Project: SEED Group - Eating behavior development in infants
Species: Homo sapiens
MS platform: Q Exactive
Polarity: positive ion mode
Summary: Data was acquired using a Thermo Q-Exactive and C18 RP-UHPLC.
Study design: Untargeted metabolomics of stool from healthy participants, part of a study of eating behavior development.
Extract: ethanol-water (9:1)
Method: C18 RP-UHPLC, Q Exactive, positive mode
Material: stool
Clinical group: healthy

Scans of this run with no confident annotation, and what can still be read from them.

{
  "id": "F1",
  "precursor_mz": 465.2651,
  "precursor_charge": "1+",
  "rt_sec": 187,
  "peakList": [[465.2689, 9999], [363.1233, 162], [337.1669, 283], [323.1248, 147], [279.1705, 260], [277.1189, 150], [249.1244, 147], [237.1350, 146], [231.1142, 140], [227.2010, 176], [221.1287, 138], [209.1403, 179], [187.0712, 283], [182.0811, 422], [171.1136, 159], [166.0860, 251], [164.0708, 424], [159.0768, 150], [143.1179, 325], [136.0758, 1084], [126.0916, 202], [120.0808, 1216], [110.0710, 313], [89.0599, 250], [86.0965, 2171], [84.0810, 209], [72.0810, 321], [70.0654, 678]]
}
Fragments with one fitting formula: 136.0758 C8H10NO+, 126.0916 C7H12NO+, 120.0808 C8H10N+, 110.0710 C5H8N3+, 89.0599 C4H9O2+, 86.0965 C5H12N+, 84.0810 C5H10N+, 72.0810 C4H10N+, 70.0654 C4H8N+. Commonly read as 136.0758 (tyrosine immonium), 120.0808 (phenylalanine immonium), 86.0965 (leucine or isoleucine immonium), though other structures fit.

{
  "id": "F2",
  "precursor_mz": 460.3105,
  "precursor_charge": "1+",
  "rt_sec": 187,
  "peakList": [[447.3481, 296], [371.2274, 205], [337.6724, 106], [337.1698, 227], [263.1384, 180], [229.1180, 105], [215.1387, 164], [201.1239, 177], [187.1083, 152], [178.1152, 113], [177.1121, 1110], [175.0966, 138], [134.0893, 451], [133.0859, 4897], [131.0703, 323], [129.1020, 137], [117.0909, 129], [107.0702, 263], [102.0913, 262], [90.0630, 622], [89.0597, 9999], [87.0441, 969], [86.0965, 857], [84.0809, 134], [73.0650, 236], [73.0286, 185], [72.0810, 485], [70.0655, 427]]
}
C20H46NO10+; most likely C20H42O10 as [M+NH4]+. No structure assigned. Class: Organooxygen compounds. Confidence 0.79.
Candidates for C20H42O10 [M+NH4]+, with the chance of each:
  PEG-10EO, CCOCCOCCOCCOCCOCCOCCOCCOCCOCCO (30%)
  OCCOCCOCCOCCOCCCCOCCOCCOCCOCCO (28%)
  other (42%)
Peak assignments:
  87.0441 C4H7O2+
  89.0597 C4H9O2+
  177.1121 C8H17O4+

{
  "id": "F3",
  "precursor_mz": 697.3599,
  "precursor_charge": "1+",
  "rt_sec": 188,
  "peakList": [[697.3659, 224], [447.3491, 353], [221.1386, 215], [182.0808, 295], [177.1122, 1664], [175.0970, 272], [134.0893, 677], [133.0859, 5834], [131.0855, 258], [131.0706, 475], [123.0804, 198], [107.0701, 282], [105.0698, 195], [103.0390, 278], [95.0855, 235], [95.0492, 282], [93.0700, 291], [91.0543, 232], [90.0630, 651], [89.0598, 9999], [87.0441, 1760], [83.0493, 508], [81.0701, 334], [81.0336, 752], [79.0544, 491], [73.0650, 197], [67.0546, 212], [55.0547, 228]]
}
Best ion formula, uncertain: C32H57O16+. A better scan would help confirm this. Confidence 0.63.
Peak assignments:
  79.0544 C6H7+
  81.0336 C5H5O+
  83.0493 C5H7O+
  87.0441 C4H7O2+
  89.0598 C4H9O2+
  131.0706 C6H11O3+
  177.1122 C8H17O4+
  697.3659 precursor

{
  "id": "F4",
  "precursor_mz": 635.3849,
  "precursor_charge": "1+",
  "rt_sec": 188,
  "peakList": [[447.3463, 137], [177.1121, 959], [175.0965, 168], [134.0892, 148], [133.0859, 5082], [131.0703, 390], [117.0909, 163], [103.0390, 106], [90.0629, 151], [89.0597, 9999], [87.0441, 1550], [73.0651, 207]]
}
[M+H]+ of C28H58O15, probably HO-PEG14-OH, OCCOCCOCCOCCOCCOCCOCCOCCOCCOCCOCCOCCOCCOCCO. Confidence 0.83.
Candidates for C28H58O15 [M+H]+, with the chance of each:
  HO-PEG14-OH, OCCOCCOCCOCCOCCOCCOCCOCCOCCOCCOCCOCCOCCOCCO (83%)
  other (17%)
Peak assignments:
  87.0441 C4H7O2+
  89.0597 C4H9O2+ (piece *CCOCCO)
  177.1121 C8H17O4+ (piece *CCOCCOCCOCCO)

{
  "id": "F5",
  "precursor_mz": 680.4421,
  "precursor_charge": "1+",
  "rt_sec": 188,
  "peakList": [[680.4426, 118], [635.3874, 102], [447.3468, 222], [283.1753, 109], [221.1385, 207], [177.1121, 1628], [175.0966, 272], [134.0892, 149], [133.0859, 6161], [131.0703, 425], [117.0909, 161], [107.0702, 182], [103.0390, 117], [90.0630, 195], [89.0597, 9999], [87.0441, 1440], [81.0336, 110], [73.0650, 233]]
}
C30H66NO15+; most likely C30H62O15 as [M+NH4]+. No structure assigned. Class: Organooxygen compounds. Confidence 0.87.
Candidates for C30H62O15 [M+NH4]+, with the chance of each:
  CCOCCOCCOCCOCCOCCOCCOCCOCCOCCOCCOCCOCCOCCOCCO (43%)
  OCCOCCOCCOCCOCCOCCOCCCCOCCOCCOCCOCCOCCOCCOCCO (17%)
  other (40%)
Peak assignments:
  87.0441 C4H7O2+
  89.0597 C4H9O2+
  131.0703 C6H11O3+
  177.1121 C8H17O4+
  680.4426 precursor

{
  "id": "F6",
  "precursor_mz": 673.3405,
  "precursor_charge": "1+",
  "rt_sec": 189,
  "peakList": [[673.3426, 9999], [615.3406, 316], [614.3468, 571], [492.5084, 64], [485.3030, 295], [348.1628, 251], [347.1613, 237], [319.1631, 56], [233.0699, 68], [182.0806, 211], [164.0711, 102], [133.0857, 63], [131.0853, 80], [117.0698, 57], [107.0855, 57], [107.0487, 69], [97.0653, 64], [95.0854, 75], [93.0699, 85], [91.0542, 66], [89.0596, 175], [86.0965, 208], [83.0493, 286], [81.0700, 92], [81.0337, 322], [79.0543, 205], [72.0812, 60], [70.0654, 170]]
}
Fragments with one fitting formula: 131.0853 C10H11+, 117.0698 C9H9+, 107.0855 C8H11+, 97.0653 C6H9O+, 95.0854 C7H11+, 93.0699 C7H9+, 91.0542 C7H7+, 89.0596 C4H9O2+, 86.0965 C5H12N+, 83.0493 C5H7O+, 81.0700 C6H9+, 81.0337 C5H5O+, 79.0543 C6H7+, 72.0812 C4H10N+, 70.0654 C4H8N+. Commonly read as 89.0596 (polyethylene glycol unit), 86.0965 (leucine or isoleucine immonium), 70.0654 (proline immonium), though other structures fit.

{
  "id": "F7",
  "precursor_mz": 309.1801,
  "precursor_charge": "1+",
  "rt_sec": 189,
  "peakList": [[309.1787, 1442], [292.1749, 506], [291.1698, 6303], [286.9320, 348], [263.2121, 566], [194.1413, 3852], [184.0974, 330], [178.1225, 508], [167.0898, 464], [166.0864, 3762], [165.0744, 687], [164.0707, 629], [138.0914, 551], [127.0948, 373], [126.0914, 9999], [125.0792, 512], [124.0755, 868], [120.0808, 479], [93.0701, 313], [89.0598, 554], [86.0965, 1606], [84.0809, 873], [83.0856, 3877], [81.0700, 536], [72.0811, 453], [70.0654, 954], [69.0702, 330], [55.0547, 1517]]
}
Best ion formula, uncertain: C16H25N2O4+. A better scan would help confirm this. Confidence 0.75.
Peak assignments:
  55.0547 C4H7+
  70.0654 C4H8N+
  72.0811 C4H10N+
  81.0700 C6H9+
  83.0856 C6H11+
  84.0809 C5H10N+
  86.0965 C5H12N+
  120.0808 C8H10N+
  124.0755 C7H10NO+
  126.0914 C7H12NO+
  138.0914 C8H12NO+
  164.0707 C9H10NO2+
  166.0864 C9H12NO2+
  178.1225 C11H16NO+
  194.1413 C11H18N2O+•
  291.1698 C16H23N2O3+ (loss of H2O)
  309.1787 precursor

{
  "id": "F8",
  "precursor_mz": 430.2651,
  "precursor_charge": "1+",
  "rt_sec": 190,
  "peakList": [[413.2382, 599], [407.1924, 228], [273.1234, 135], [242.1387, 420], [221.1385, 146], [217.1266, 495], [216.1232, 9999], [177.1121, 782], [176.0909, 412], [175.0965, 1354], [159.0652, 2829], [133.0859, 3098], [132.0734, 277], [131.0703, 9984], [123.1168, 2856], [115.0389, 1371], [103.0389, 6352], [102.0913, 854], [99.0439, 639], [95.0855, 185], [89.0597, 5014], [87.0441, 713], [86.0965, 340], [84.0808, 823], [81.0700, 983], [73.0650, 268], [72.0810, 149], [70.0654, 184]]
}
The ion is C18H40NO10+. A better scan would help confirm this. Confidence 0.94.
Peak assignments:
  81.0700 C6H9+
  87.0441 C4H7O2+
  89.0597 C4H9O2+
  99.0439 C5H7O2+
  103.0389 C4H7O3+
  115.0389 C5H7O3+
  123.1168 C9H15+
  131.0703 C6H11O3+
  159.0652 C7H11O4+
  175.0965 C8H15O4+
  176.0909 C7H14NO4+
  177.1121 C8H17O4+
  216.1232 C10H18NO4+
  413.2382 C18H37O10+ (loss of NH3)

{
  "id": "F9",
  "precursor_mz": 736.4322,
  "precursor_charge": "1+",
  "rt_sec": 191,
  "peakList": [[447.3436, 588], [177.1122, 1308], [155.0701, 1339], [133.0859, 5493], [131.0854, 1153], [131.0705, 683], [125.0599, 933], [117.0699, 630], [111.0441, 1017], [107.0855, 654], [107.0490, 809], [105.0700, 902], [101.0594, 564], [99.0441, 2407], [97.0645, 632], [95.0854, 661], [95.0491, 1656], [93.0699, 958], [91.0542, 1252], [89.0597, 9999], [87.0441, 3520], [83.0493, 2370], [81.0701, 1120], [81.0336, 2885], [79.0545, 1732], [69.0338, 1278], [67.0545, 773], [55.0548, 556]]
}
C32H66NO17+; most likely C32H62O17 as [M+NH4]+. No structure assigned. A better scan would help confirm this. Confidence 0.81.
Peak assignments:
  55.0548 C4H7+
  67.0545 C5H7+
  69.0338 C4H5O+
  79.0545 C6H7+
  81.0336 C5H5O+
  81.0701 C6H9+
  83.0493 C5H7O+
  87.0441 C4H7O2+
  89.0597 C4H9O2+
  91.0542 C7H7+
  93.0699 C7H9+
  95.0491 C6H7O+
  95.0854 C7H11+
  97.0645 C6H9O+
  99.0441 C5H7O2+
  101.0594 C5H9O2+
  105.0700 C8H9+
  107.0490 C7H7O+
  107.0855 C8H11+
  111.0441 C6H7O2+
  117.0699 C9H9+
  125.0599 C7H9O2+
  131.0705 C6H11O3+
  131.0854 C10H11+
  155.0701 C8H11O3+
  177.1122 C8H17O4+

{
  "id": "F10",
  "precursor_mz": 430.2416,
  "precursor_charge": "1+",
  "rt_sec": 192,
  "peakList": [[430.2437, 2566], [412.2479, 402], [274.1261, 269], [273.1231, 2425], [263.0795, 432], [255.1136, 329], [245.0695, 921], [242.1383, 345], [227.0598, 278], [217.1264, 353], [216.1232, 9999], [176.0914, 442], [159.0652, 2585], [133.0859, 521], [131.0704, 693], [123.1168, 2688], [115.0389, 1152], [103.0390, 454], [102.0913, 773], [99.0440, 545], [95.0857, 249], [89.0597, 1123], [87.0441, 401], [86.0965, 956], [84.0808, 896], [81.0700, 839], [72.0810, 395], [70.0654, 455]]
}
[M+H]+ of C21H35NO8, probably COC(=O)CCC(=O)OCCN1C(C)(C)CC(OC(=O)CCC(=O)OC)CC1(C)C. A better scan would help confirm this. Confidence 0.70.
Candidates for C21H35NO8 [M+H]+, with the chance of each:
  COC(=O)CCC(=O)OCCN1C(C)(C)CC(OC(=O)CCC(=O)OC)CC1(C)C (70%)
  other (30%)
Peak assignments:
  70.0654 C4H8N+
  81.0700 C6H9+
  84.0808 C5H10N+ tetrahydropyridinium (piperidine type)
  86.0965 C5H12N+
  87.0441 C4H7O2+ (piece *CCC(=O)OC)
  89.0597 C4H9O2+ (piece *CCC(=O)OC)
  99.0440 C5H7O2+
  102.0913 C5H12NO+
  103.0390 C4H7O3+
  115.0389 C5H7O3+ (piece *C(=O)CCC(=O)OC)
  123.1168 C9H15+
  131.0704 C6H11O3+
  159.0652 C7H11O4+ (piece *CCOC(=O)CCC(=O)OC)
  176.0914 C7H14NO4+
  216.1232 C10H18NO4+
  430.2437 precursor

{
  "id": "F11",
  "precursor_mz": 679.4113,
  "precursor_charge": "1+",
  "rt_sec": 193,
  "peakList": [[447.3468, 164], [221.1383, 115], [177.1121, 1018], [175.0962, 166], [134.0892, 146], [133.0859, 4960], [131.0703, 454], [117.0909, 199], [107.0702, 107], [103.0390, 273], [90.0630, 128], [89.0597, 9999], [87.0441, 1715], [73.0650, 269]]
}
[M+H]+ of C30H62O16, probably HO-PEG15-OH, OCCOCCOCCOCCOCCOCCOCCOCCOCCOCCOCCOCCOCCOCCOCCO. Class: Organooxygen compounds. Confidence 0.86.
Candidates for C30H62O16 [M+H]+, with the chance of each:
  HO-PEG15-OH, OCCOCCOCCOCCOCCOCCOCCOCCOCCOCCOCCOCCOCCOCCOCCO (86%)
  other (14%)
Peak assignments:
  87.0441 C4H7O2+
  89.0597 C4H9O2+ (piece *CCOCCO)
  131.0703 C6H11O3+
  177.1121 C8H17O4+ (piece *CCOCCOCCOCCO)

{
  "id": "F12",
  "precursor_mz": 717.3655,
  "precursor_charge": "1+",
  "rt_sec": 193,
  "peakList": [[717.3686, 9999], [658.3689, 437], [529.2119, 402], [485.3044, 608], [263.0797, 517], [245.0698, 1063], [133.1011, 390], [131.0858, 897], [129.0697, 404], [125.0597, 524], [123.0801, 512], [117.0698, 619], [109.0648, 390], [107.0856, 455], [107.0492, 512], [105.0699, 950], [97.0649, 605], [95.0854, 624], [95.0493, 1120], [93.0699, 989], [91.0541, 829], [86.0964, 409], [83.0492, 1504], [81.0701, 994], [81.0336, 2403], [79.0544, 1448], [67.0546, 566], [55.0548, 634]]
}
Tentative formulas, best first: C30H57N2O17+ (score 0.41, explains 100%). Fragments with one fitting formula: 131.0858 C10H11+, 129.0697 C10H9+, 117.0698 C9H9+, 109.0648 C7H9O+, 107.0856 C8H11+, 107.0492 C7H7O+, 105.0699 C8H9+, 97.0649 C6H9O+, 95.0854 C7H11+, 95.0493 C6H7O+, 93.0699 C7H9+, 91.0541 C7H7+, 86.0964 C5H12N+, 83.0492 C5H7O+, 81.0701 C6H9+, 81.0336 C5H5O+, 79.0544 C6H7+, 67.0546 C5H7+, 55.0548 C4H7+. Commonly read as 91.0541 (benzyl or tropylium), 86.0964 (leucine or isoleucine immonium), though other structures fit.

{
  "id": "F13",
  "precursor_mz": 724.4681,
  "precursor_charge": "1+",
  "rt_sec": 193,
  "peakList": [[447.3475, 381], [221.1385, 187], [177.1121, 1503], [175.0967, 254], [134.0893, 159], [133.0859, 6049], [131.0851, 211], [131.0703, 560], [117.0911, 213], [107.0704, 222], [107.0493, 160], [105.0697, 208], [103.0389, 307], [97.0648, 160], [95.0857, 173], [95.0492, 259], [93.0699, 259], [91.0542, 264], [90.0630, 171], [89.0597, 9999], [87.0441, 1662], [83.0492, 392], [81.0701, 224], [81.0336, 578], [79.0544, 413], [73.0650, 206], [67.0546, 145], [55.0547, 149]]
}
Best ion formula, uncertain: C32H70NO16+. Confidence 0.51.
Candidates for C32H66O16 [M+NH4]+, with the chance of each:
  OCCOCCOCCOCCOCCOCCOCCOCCCCOCCOCCOCCOCCOCCOCCOCCO (in silico) (8%)
  CCOCCOCCOCCOCCOCCOCCOCCOCCOCCOCCOCCOCCOCCOCCOCCO (7%)
  other (85%)
Peak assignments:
  79.0544 C6H7+
  81.0336 C5H5O+
  87.0441 C4H7O2+
  89.0597 C4H9O2+
  131.0703 C6H11O3+
  177.1121 C8H17O4+

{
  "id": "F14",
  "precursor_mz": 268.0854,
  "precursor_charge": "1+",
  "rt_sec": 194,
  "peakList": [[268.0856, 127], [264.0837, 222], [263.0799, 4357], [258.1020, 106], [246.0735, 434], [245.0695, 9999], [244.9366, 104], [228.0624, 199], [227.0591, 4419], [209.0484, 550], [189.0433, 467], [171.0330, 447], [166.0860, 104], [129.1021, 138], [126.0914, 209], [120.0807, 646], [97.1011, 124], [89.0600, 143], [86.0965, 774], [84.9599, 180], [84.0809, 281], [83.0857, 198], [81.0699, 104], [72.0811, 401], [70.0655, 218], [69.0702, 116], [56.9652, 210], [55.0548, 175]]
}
Fragments with one fitting formula: 120.0807 C8H10N+, 86.0965 C5H12N+.

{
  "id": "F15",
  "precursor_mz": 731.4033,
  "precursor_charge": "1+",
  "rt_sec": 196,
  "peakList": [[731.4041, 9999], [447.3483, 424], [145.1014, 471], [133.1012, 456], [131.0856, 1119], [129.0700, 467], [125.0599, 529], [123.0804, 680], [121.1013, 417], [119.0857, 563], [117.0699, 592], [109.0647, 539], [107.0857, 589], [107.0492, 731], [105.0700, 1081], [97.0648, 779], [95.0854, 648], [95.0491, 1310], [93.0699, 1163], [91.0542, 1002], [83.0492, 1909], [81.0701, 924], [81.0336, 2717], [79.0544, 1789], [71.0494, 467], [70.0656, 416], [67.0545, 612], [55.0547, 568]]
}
Fragments with one fitting formula: 145.1014 C11H13+, 131.0856 C10H11+, 129.0700 C10H9+, 125.0599 C7H9O2+, 121.1013 C9H13+, 119.0857 C9H11+, 117.0699 C9H9+, 107.0857 C8H11+, 107.0492 C7H7O+, 105.0700 C8H9+, 95.0854 C7H11+, 93.0699 C7H9+, 91.0542 C7H7+, 83.0492 C5H7O+, 81.0701 C6H9+, 81.0336 C5H5O+, 79.0544 C6H7+, 71.0494 C4H7O+, 70.0656 C4H8N+, 67.0545 C5H7+, 55.0547 C4H7+. Commonly read as 91.0542 (benzyl or tropylium), 70.0656 (proline immonium), though other structures fit.

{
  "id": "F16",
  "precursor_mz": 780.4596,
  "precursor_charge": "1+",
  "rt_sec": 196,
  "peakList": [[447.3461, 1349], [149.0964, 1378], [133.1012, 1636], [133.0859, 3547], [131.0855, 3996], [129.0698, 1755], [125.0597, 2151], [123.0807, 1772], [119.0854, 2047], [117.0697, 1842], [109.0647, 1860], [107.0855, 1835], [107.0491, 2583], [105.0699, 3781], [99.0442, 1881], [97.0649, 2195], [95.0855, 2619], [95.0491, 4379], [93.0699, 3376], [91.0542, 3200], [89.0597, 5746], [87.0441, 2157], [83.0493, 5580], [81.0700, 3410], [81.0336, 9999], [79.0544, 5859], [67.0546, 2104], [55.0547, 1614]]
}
Fragments with one fitting formula: 149.0964 C10H13O+, 131.0855 C10H11+, 129.0698 C10H9+, 123.0807 C8H11O+, 119.0854 C9H11+, 117.0697 C9H9+, 107.0855 C8H11+, 105.0699 C8H9+, 99.0442 C5H7O2+, 97.0649 C6H9O+, 95.0855 C7H11+, 93.0699 C7H9+, 91.0542 C7H7+, 89.0597 C4H9O2+, 87.0441 C4H7O2+, 83.0493 C5H7O+, 81.0700 C6H9+, 81.0336 C5H5O+, 79.0544 C6H7+, 67.0546 C5H7+, 55.0547 C4H7+. Commonly read as 91.0542 (benzyl or tropylium), 89.0597 (polyethylene glycol unit), though other structures fit.

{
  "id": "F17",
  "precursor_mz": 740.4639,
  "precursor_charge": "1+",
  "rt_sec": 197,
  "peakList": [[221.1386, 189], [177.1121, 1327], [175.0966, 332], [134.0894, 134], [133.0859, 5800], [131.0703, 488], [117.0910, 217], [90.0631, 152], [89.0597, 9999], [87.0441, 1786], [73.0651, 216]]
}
[M+NH4]+ of C32H66O17, probably HO-PEG16-OH, OCCOCCOCCOCCOCCOCCOCCOCCOCCOCCOCCOCCOCCOCCOCCOCCO. Class: Organooxygen compounds. Confidence 0.84.
Candidates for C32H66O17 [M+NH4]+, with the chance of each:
  HO-PEG16-OH, OCCOCCOCCOCCOCCOCCOCCOCCOCCOCCOCCOCCOCCOCCOCCOCCO (84%)
  other (16%)
Peak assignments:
  87.0441 C4H7O2+
  89.0597 C4H9O2+ (piece *CCOCCO)
  131.0703 C6H11O3+
  177.1121 C8H17O4+ (piece *CCOCCOCCOCCO)

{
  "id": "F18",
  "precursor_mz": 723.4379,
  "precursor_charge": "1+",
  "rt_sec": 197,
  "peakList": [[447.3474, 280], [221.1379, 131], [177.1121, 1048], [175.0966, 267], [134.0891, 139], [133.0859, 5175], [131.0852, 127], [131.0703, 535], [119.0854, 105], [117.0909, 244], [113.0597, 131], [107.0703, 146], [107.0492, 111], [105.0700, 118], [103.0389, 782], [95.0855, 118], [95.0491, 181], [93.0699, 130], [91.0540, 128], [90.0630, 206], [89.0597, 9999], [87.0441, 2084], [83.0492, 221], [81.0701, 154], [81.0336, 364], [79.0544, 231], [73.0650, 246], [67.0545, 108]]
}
[M+H]+ of C32H66O17, probably HO-PEG16-OH, OCCOCCOCCOCCOCCOCCOCCOCCOCCOCCOCCOCCOCCOCCOCCOCCO. Class: Organooxygen compounds. A better scan would help confirm this. Confidence 0.85.
Candidates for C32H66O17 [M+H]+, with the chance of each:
  HO-PEG16-OH, OCCOCCOCCOCCOCCOCCOCCOCCOCCOCCOCCOCCOCCOCCOCCOCCO (85%)
  other (15%)
Peak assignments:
  87.0441 C4H7O2+
  89.0597 C4H9O2+ (piece *CCOCCO)
  103.0389 C4H7O3+
  131.0703 C6H11O3+
  177.1121 C8H17O4+ (piece *CCOCCOCCOCCO)

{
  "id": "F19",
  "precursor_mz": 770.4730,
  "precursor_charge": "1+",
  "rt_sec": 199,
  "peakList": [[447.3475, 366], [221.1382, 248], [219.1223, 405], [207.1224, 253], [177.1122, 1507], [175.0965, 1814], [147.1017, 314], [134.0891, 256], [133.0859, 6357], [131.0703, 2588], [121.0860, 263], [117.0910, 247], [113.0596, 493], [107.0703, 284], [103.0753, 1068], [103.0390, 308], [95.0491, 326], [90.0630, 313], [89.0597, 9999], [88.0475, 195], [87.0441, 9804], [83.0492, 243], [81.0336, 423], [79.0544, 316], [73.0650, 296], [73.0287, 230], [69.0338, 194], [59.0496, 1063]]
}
Best ion formula, uncertain: C33H72NO18+. Confidence 0.62.
Peak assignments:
  59.0496 C3H7O+
  81.0336 C5H5O+
  87.0441 C4H7O2+
  89.0597 C4H9O2+
  103.0753 C5H11O2+
  113.0596 C6H9O2+
  131.0703 C6H11O3+
  175.0965 C8H15O4+
  177.1122 C8H17O4+
  219.1223 C10H19O5+
